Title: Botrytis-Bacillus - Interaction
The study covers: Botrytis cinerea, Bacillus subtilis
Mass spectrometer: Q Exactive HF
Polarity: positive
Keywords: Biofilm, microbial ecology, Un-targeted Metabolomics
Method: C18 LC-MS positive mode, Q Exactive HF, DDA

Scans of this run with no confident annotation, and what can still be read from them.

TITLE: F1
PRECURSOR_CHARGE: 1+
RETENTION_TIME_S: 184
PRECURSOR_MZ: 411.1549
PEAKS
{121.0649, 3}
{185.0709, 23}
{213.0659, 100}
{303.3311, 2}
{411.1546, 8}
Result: Tentative formulas, best first: C22H23N2O6+ (76% of fragment height). Top candidate: [M+H]+ of C22H22N2O6. Under C22H23N2O6+: assigned ions: 213.0659 C12H9N2O2+, 185.0709 C11H9N2O+.

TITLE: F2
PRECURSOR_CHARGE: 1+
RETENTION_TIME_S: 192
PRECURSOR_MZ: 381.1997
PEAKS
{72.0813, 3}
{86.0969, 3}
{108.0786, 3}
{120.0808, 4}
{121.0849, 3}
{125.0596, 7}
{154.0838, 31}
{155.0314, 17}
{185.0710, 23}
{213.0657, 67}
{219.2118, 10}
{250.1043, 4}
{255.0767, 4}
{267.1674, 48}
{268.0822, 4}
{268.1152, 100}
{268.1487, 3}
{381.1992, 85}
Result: C17H30N2NaO6+; most likely C17H30N2O6 as [M+Na]+. No structure assigned. Likely class: Carboxylic acids and derivatives. A better scan would help confirm this.
Structure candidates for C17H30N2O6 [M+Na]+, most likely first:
  CC(C)CC(NC(=O)C(CC(C)C)NC(=O)CCCC(=O)O)C(=O)O (in silico): 13%
  other: 87%
Fragment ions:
  m/z 120.0808 C8H10N+
  m/z 125.0596 C7H9O2+
  m/z 154.0838 C6H13NNaO2+
  m/z 155.0314 C5H8NaO4+
  m/z 185.0710 C11H9N2O+
  m/z 219.2118 C16H27+
  m/z 268.1152 C11H19NNaO5+
  m/z 381.1992 precursor

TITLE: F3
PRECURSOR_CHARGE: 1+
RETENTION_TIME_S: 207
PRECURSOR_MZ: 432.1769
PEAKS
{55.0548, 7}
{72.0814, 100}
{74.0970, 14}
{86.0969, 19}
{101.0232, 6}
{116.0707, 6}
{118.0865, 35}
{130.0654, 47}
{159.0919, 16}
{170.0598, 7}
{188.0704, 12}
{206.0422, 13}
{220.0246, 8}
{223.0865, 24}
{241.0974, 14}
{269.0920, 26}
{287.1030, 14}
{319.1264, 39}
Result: By mass alone: 159.0919 C10H11N2+, 130.0654 C9H8N+, 118.0865 C5H12NO2+, 116.0707 C5H10NO2+, 101.0232 C4H5O3+, 86.0969 C5H12N+, 74.0970 C4H12N+, 72.0814 C4H10N+, 55.0548 C4H7+. Often a marker: 159.0919 (tryptophan immonium), 130.0654 (indole methylene), 86.0969 (leucine or isoleucine immonium); isomers are possible.

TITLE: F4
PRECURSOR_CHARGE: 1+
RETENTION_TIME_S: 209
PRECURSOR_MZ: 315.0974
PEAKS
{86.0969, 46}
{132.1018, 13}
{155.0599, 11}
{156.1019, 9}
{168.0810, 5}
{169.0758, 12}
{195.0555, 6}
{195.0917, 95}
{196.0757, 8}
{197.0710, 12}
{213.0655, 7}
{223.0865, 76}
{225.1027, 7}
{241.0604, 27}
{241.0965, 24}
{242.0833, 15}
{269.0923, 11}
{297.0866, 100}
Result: C16H15N2O5+; most likely C16H14N2O5 as [M+H]+. No structure assigned.
Fragment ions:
  m/z 155.0599 C10H7N2+
  m/z 168.0810 C12H10N+
  m/z 169.0758 C11H9N2+
  m/z 195.0555 C12H7N2O+
  m/z 195.0917 C13H11N2+
  m/z 196.0757 C13H10NO+
  m/z 197.0710 C12H9N2O+
  m/z 213.0655 C12H9N2O2+
  m/z 223.0865 C14H11N2O+ (loss of C2H4O4)
  m/z 225.1027 C14H13N2O+ (loss of C2H2O4)
  m/z 241.0604 C13H9N2O3+ (loss of C3H6O2)
  m/z 269.0923 C15H13N2O3+ (loss of CH2O2)

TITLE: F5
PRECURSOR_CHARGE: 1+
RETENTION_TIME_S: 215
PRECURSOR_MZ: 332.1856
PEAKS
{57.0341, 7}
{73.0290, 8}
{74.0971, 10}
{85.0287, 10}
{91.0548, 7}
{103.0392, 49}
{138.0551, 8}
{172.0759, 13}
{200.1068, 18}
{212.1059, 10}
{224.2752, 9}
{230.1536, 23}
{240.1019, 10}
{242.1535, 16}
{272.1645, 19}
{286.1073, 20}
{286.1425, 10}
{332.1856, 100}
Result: Best ion formula, uncertain: C19H26NO4+.
Fragment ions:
  m/z 57.0341 C3H5O+
  m/z 73.0290 C3H5O2+
  m/z 74.0971 C4H12N+
  m/z 85.0287 C4H5O2+
  m/z 91.0548 C7H7+
  m/z 103.0392 C4H7O3+
  m/z 138.0551 C7H8NO2+
  m/z 172.0759 C11H10NO+
  m/z 200.1068 C13H14NO+
  m/z 230.1536 C15H20NO+
  m/z 272.1645 C17H22NO2+ (loss of C2H4O2)
  m/z 332.1856 precursor

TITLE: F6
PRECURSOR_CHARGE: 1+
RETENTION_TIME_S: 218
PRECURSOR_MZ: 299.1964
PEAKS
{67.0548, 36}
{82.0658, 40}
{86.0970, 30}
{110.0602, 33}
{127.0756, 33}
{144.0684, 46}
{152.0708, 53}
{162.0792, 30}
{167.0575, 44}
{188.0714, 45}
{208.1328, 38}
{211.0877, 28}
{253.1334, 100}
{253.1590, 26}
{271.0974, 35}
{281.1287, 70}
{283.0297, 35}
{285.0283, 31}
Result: Losses from the precursor: C3H9NO2 to 208.1328. By mass alone: 152.0708 C8H10NO2+, 127.0756 C7H11O2+, 110.0602 C6H8NO+, 86.0970 C5H12N+, 82.0658 C5H8N+, 67.0548 C5H7+. Often a marker: 86.0970 (leucine or isoleucine immonium); isomers are possible.

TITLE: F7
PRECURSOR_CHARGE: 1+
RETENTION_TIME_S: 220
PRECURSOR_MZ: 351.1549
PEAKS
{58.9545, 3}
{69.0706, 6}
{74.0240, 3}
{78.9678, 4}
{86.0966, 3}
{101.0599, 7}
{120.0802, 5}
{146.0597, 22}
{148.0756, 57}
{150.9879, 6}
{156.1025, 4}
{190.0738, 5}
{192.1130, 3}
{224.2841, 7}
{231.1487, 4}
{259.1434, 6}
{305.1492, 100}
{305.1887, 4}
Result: C17H23N2O6+; most likely C17H22N2O6 as [M+H]+. No structure assigned.

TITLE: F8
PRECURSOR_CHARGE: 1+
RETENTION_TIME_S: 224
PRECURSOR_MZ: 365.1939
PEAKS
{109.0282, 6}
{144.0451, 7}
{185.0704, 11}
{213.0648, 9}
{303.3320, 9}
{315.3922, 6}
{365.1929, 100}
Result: Best ion formula, uncertain: C18H30NaO6+. Another ion of the same compound would help confirm this.
